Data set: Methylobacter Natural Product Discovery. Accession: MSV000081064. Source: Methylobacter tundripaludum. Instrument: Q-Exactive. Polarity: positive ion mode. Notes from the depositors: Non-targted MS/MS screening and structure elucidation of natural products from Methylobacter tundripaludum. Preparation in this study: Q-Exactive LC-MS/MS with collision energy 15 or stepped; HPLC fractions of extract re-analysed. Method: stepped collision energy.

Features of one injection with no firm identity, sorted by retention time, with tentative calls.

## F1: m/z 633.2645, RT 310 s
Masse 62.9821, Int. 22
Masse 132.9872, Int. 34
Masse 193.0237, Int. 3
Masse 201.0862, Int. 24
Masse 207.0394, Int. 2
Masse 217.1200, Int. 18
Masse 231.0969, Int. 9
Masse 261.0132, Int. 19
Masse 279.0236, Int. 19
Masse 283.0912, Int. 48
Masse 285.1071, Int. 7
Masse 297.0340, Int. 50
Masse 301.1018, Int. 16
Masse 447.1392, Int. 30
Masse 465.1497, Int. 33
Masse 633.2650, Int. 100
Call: Candidate ion formulas, none certain: C31H41N2O12+ (81% of fragment height).

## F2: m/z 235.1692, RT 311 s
Masse 57.0703, Int. 10 = C4H9+
Masse 123.0440, Int. 1 = C7H7O2+
Masse 179.1067, Int. 17 = C11H15O2+ (loss of C4H8)
Masse 235.1693, Int. 100 = precursor
Call: Likely 3,5-Ditert-butyl-4-hydroxybenzaldehyde, CC(C)(C)c1cc(C=O)cc(C(C)(C)C)c1O (C15H22O2, [M+H]+).
Ranked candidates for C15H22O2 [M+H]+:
3,5-Ditert-butyl-4-hydroxybenzaldehyde, CC(C)(C)c1cc(C=O)cc(C(C)(C)C)c1O 0.88
3,5-Di-tert-butylsalicylaldehyde, CC(C)(C)c1cc(C=O)c(O)c(C(C)(C)C)c1 0.06
other 0.06

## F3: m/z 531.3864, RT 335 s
Masse 119.0856, Int. 100 = C9H11+
Masse 133.0648, Int. 12 = C9H9O+
Masse 531.3868, Int. 23 = precursor
Call: Likely formula C27H56O8 ([M+Na]+, ion C27H56NaO8+). Likely class: Organooxygen compounds. This ion alone may not settle the call.

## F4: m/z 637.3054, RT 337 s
Masse 57.0704, Int. 23 = C4H9+
Masse 83.0493, Int. 12 = C5H7O+
Masse 91.0542, Int. 3 = C7H7+
Masse 147.1169, Int. 18 = C11H15+
Masse 159.0805, Int. 3 = C11H11O+
Masse 239.0468, Int. 3 = C11H12O4P+
Masse 337.0235, Int. 32 = C11H15O8P2+
Masse 393.0862, Int. 10 = C15H23O8P2+
Masse 469.1180, Int. 4 = C21H27O8P2+
Masse 525.1802, Int. 20 = C25H35O8P2+
Masse 581.2433, Int. 41 = C29H43O8P2+ (loss of C4H8)
Masse 637.3058, Int. 100 = precursor
Call: Best ion formula, uncertain: C33H51O8P2+.
Ranked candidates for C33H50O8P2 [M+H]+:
CC(C)(C)c1ccc(OP2(=O)OCC3(CO2)COP(=O)(Oc2ccc(C(C)(C)C)cc2C(C)(C)C)OC3)c(C(C)(C)C)c1 0.49
other 0.51

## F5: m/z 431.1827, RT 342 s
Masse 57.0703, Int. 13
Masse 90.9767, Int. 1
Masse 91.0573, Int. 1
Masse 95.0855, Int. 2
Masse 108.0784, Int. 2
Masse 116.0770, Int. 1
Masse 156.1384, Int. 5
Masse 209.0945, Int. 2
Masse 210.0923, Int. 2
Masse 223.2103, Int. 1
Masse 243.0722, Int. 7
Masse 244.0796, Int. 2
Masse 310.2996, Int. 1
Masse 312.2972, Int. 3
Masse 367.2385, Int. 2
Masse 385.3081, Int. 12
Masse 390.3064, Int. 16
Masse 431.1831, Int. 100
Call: Small ions: 156.1384 C9H18NO+, 95.0855 C7H11+, 57.0703 C4H9+.

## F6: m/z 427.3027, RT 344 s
Masse 57.0704, Int. 1 = C4H9+
Masse 73.0287, Int. 1 = C3H5O2+
Masse 81.0700, Int. 1 = C6H9+
Masse 87.0442, Int. 4 = C4H7O2+
Masse 88.8670, Int. 1
Masse 95.0855, Int. 1 = C7H11+
Masse 98.9590, Int. 1
Masse 101.0843, Int. 1
Masse 123.1169, Int. 1 = C9H15+
Masse 152.0761, Int. 1
Masse 172.1241, Int. 1 = C13H16+•
Masse 176.1456, Int. 1
Masse 242.9530, Int. 1
Masse 380.9824, Int. 1
Masse 411.2202, Int. 1
Masse 425.1690, Int. 1
Masse 427.3034, Int. 100 = precursor
Call: Best ion formula, uncertain: C24H43O6+. This scan alone may not settle the call.
Ranked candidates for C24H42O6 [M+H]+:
CC(C)(C)CC(C)(C)c1ccc(OCCOCCOCCOCCOCCO)cc1 0.42
CCCCCC(C)(C)c1ccc(OCCOCCOCCOCCOCCO)cc1 0.04
other 0.54

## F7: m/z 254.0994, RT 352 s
Masse 87.0441, Int. 44 = C4H7O2+
Masse 172.0968, Int. 100 = C8H14NO3+ (loss of C2H3NaO2)
Masse 194.0788, Int. 5 = C8H13NNaO3+ (loss of C2H4O2)
Masse 254.0998, Int. 15 = precursor
Call: Tentatively 2-[acetyl(2-acetyloxyethyl)amino]ethyl acetate, CC(=O)OCCN(CCOC(C)=O)C(C)=O (C10H17NO5, [M+Na]+). Likely class: Carboxylic acids and derivatives.
Ranked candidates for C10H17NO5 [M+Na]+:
2-[acetyl(2-acetyloxyethyl)amino]ethyl acetate, CC(=O)OCCN(CCOC(C)=O)C(C)=O 0.65
other 0.35

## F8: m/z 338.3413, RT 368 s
Masse 55.0547, Int. 4 = C4H7+
Masse 57.0704, Int. 10 = C4H9+
Masse 69.0702, Int. 14 = C5H9+
Masse 71.0858, Int. 8 = C5H11+
Masse 81.0701, Int. 9 = C6H9+
Masse 83.0857, Int. 16 = C6H11+
Masse 85.1013, Int. 5 = C6H13+
Masse 95.0856, Int. 10 = C7H11+
Masse 97.1012, Int. 16 = C7H13+
Masse 109.1012, Int. 6 = C8H13+
Masse 111.1169, Int. 8 = C8H15+
Masse 114.0914, Int. 6 = C6H12NO+
Masse 121.1012, Int. 6 = C9H13+
Masse 135.1169, Int. 8 = C10H15+
Masse 149.1326, Int. 6 = C11H17+
Masse 303.3041, Int. 12 = C22H39+ (loss of H2O + NH3)
Masse 321.3151, Int. 16 = C22H41O+ (loss of NH3)
Masse 338.3416, Int. 100 = precursor
Call: Likely formula C22H43NO ([M+H]+, ion C22H44NO+). Likely class: Fatty Acyls.

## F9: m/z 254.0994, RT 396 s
Masse 87.0441, Int. 48 = C4H7O2+
Masse 172.0968, Int. 100 = C8H14NO3+ (loss of C2H3NaO2)
Masse 194.0788, Int. 6 = C8H13NNaO3+ (loss of C2H4O2)
Masse 254.0997, Int. 17 = precursor
Call: Tentatively 2-[acetyl(2-acetyloxyethyl)amino]ethyl acetate, CC(=O)OCCN(CCOC(C)=O)C(C)=O (C10H17NO5, [M+Na]+). Likely class: Carboxylic acids and derivatives.
Ranked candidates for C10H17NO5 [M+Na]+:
2-[acetyl(2-acetyloxyethyl)amino]ethyl acetate, CC(=O)OCCN(CCOC(C)=O)C(C)=O 0.65
other 0.35

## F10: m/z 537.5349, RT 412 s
Masse 281.2947, Int. 31 = C18H37N2+
Masse 282.2787, Int. 100 = C18H36NO+
Masse 299.3051, Int. 21 = C18H39N2O+
Masse 537.5353, Int. 45 = precursor
Call: [M+H]+ of C34H68N2O2; probably N-[2-(hexadecanoylamino)ethyl]hexadecanamide, CCCCCCCCCCCCCCCC(=O)NCCNC(=O)CCCCCCCCCCCCCCC or a near isomer. Likely class: Fatty Acyls.
Ranked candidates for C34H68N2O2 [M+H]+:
N-[2-(hexadecanoylamino)ethyl]hexadecanamide, CCCCCCCCCCCCCCCC(=O)NCCNC(=O)CCCCCCCCCCCCCCC 0.73
2-hexyl-N-[2-(2-hexyldecanoylamino)ethyl]decanamide, CCCCCCCCC(CCCCCC)C(=O)NCCNC(=O)C(CCCCCC)CCCCCCCC 0.04
other 0.23

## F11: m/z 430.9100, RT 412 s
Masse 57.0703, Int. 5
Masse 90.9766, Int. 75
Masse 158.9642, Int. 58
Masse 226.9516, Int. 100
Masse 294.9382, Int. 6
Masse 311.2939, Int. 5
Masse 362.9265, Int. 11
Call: Likely inorganic or metal-containing ion.

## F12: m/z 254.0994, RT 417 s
Masse 87.0441, Int. 41 = C4H7O2+
Masse 172.0968, Int. 100 = C8H14NO3+ (loss of C2H3NaO2)
Masse 194.0788, Int. 6 = C8H13NNaO3+ (loss of C2H4O2)
Masse 254.0997, Int. 16 = precursor
Call: Tentatively 2-[acetyl(2-acetyloxyethyl)amino]ethyl acetate, CC(=O)OCCN(CCOC(C)=O)C(C)=O (C10H17NO5, [M+Na]+). Likely class: Carboxylic acids and derivatives.
Ranked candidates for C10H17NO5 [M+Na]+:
2-[acetyl(2-acetyloxyethyl)amino]ethyl acetate, CC(=O)OCCN(CCOC(C)=O)C(C)=O 0.65
other 0.35

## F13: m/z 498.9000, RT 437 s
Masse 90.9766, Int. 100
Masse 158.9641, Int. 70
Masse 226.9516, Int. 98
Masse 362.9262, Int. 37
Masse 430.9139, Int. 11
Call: Likely inorganic or metal-containing ion.

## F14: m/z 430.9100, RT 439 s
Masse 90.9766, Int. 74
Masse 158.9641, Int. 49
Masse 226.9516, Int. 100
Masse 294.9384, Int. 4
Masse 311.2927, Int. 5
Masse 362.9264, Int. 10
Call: Likely inorganic or metal-containing ion.

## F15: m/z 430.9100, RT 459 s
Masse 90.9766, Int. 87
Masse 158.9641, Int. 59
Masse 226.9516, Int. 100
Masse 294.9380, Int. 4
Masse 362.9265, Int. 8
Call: Likely inorganic or metal-containing ion.

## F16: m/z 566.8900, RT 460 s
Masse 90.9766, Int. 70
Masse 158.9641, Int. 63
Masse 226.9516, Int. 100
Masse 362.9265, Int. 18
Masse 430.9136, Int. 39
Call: Likely inorganic or metal-containing ion.

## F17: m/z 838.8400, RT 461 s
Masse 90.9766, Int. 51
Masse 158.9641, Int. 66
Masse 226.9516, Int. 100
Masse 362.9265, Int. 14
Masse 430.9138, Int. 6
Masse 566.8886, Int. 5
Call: Likely salt cluster ion: C12H8O20F6Na11+. This scan alone may not settle the call.

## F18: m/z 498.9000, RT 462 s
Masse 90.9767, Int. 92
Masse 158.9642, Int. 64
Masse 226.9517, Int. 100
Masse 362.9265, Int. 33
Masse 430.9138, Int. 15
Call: Likely inorganic or metal-containing ion.

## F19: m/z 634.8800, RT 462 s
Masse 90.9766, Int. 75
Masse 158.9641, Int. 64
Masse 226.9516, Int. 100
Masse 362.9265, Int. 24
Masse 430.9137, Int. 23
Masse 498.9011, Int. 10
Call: Likely inorganic or metal-containing ion.

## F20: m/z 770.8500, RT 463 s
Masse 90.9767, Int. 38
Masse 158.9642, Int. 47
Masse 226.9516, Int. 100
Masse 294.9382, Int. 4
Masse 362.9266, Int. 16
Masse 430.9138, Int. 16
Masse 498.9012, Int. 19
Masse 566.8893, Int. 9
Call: Likely salt cluster ion: C11H7O18F6Na10+. This scan alone may not settle the call.

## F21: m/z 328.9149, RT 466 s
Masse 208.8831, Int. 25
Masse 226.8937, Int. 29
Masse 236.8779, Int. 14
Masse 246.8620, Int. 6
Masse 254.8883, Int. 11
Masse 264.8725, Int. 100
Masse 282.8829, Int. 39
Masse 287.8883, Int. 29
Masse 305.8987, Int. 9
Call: Likely inorganic or metal-containing ion.

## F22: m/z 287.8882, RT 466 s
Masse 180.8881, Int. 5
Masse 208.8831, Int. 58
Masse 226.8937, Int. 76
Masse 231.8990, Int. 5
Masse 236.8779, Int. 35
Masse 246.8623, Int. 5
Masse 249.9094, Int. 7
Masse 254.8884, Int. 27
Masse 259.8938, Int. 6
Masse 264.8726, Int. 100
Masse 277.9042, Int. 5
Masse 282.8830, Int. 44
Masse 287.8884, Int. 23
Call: Likely inorganic or metal-containing ion.

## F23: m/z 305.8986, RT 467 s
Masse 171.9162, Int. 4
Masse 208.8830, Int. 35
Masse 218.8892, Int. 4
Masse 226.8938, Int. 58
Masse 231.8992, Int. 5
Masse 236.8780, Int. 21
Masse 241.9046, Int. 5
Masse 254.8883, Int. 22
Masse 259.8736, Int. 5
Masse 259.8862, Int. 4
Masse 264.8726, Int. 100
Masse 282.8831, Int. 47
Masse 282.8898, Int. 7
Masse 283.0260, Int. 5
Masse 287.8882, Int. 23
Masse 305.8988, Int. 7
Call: Likely inorganic or metal-containing ion.

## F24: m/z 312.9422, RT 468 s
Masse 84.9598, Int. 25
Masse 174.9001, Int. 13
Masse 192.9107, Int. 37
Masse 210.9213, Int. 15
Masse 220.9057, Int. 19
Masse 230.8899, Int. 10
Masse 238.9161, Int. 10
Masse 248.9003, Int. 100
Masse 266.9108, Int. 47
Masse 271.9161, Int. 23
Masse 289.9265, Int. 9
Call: Likely inorganic or metal-containing ion.

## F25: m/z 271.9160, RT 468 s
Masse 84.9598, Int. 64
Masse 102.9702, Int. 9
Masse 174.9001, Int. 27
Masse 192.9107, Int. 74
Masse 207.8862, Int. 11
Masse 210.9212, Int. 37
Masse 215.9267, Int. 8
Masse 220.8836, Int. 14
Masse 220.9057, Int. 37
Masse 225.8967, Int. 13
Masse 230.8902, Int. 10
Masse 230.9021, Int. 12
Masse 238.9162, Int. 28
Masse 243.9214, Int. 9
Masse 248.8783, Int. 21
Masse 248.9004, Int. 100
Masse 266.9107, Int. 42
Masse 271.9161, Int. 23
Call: Likely inorganic or metal-containing ion.
